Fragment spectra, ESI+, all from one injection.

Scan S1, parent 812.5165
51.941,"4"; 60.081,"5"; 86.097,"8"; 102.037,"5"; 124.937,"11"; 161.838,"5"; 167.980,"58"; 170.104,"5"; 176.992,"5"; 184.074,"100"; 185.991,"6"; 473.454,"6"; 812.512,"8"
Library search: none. No formula scored well. Low-mass fragments fit 170.104 C6H12N5O+, 86.097 C5H12N+. Observed at 705 s.

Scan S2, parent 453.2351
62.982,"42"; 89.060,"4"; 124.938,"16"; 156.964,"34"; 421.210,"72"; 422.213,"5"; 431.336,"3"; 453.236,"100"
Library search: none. No formula scored well. Mass differences fit CH4O to 421.210. Low-mass fragments fit 89.060 C4H9O2+. Observed at 498 s.

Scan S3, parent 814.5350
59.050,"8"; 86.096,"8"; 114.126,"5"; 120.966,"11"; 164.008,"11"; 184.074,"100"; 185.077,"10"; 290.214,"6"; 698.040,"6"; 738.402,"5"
Tentative composition C45H78NNaO8P+. Likely class: Glycerophospholipids. Another ion of the same compound would help confirm this. (p = 0.82). Observed at 489 s.
Peak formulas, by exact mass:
- 59.050 = C3H7O+
- 86.096 = C5H12N+
- 164.008 = C2H8NNaO4P+

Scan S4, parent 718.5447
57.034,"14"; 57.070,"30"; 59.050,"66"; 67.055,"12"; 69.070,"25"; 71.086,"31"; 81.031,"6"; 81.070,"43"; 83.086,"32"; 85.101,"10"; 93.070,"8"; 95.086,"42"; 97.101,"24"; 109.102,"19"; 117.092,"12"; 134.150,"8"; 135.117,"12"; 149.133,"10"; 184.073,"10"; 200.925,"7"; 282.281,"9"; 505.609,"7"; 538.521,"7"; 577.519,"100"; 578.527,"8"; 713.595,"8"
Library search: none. Tentative formulas, best first: C39H76NO10+, score 0.39. Low-mass fragments fit 149.133 C11H17+, 135.117 C10H15+, 117.092 C6H13O2+, 109.102 C8H13+, 97.101 C7H13+, 95.086 C7H11+, 93.070 C7H9+, 85.101 C6H13+, 83.086 C6H11+, 81.070 C6H9+, 71.086 C5H11+, 69.070 C5H9+, 67.055 C5H7+, 59.050 C3H7O+, 57.070 C4H9+, 57.034 C3H5O+. Observed at 559 s.

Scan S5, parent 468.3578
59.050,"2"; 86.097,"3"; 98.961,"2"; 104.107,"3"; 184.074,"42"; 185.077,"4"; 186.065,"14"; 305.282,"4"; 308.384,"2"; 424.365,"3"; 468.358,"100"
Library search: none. No formula scored well. Low-mass fragments fit 104.107 C5H14NO+, 86.097 C5H12N+, 59.050 C3H7O+. Observed at 521 s.

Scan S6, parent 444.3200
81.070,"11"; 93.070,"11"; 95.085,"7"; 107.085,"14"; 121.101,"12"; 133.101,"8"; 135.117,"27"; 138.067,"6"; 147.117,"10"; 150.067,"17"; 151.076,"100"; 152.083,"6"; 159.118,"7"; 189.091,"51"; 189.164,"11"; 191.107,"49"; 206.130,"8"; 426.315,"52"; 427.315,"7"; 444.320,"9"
Tentative composition C24H43N3NaO3+. Another ion of the same compound would help confirm this. (p = 0.72). Observed at 415 s.
Peak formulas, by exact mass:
- 81.070 = C6H9+
- 93.070 = C7H9+
- 95.085 = C7H11+
- 107.085 = C8H11+
- 121.101 = C9H13+
- 133.101 = C10H13+
- 135.117 = C10H15+
- 138.067 = C6H8N3O+
- 147.117 = C11H15+
- 150.067 = C7H8N3O+
- 151.076 = C9H11O2+
- 152.083 = C7H10N3O+
- 189.091 = C12H13O2+
- 189.164 = C14H21+
- 191.107 = C12H15O2+
- 444.320 = C24H43N3NaO3+ (precursor)

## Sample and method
Source: Mus musculus
MS platform: Q Exactive
Method: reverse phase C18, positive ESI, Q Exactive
Extract: methanol-water (1:1)
Dataset: ABX 3D Mouse Plates 1-16
Repository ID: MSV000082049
